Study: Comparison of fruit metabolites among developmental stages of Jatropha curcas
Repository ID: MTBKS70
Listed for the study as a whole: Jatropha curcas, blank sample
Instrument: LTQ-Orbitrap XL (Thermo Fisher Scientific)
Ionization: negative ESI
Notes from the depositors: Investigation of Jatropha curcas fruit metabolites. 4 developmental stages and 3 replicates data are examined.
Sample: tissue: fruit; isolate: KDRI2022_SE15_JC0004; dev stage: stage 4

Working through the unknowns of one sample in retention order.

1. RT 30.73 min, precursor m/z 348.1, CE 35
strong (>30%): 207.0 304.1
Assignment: [M-H]- of C16H19N3O4S; a weak lead is Ampicillin, CC1(C)SC2C(NC(=O)C(N)c3ccccc3)C(=O)N2C1C(=O)O or something close to it. This scan alone may not settle the call. Estimated probability 0.68.
Structure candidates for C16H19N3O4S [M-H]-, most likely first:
- Ampicillin, CC1(C)SC2C(NC(=O)C(N)c3ccccc3)C(=O)N2C1C(=O)O: 68%
- Penicillin T, CC1(C)SC2C(NC(=O)Cc3ccc(N)cc3)C(=O)N2C1C(=O)O: 3%
- other: 29%

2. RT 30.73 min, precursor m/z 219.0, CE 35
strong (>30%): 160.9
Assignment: Best ion formula, uncertain: C8H5Cl2O3-. This scan alone may not settle the call.

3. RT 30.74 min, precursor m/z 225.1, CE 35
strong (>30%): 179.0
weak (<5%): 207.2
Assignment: Best ion formula, uncertain: C7H13O8-. This scan alone may not settle the call.

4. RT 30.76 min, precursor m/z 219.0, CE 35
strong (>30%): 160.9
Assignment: Best ion formula, uncertain: C8H5Cl2O3-. This scan alone may not settle the call.

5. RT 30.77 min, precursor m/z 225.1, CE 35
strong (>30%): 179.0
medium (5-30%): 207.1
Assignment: Best ion formula, uncertain: C7H13O8-. This scan alone may not settle the call.

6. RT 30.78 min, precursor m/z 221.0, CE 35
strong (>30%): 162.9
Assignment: Best ion formula, uncertain: C8H5Cl2O3-. The selected precursor is its M+2 isotope peak.

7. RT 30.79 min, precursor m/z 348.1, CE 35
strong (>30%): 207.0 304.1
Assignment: [M-H]- of C16H19N3O4S; a weak lead is Ampicillin, CC1(C)SC2C(NC(=O)C(N)c3ccccc3)C(=O)N2C1C(=O)O or something close to it. This scan alone may not settle the call. Estimated probability 0.68.
Structure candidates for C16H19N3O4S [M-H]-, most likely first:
- Ampicillin, CC1(C)SC2C(NC(=O)C(N)c3ccccc3)C(=O)N2C1C(=O)O: 68%
- Penicillin T, CC1(C)SC2C(NC(=O)Cc3ccc(N)cc3)C(=O)N2C1C(=O)O: 3%
- other: 29%

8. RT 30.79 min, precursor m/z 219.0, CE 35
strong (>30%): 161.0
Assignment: Best ion formula, uncertain: C8H5Cl2O3-.
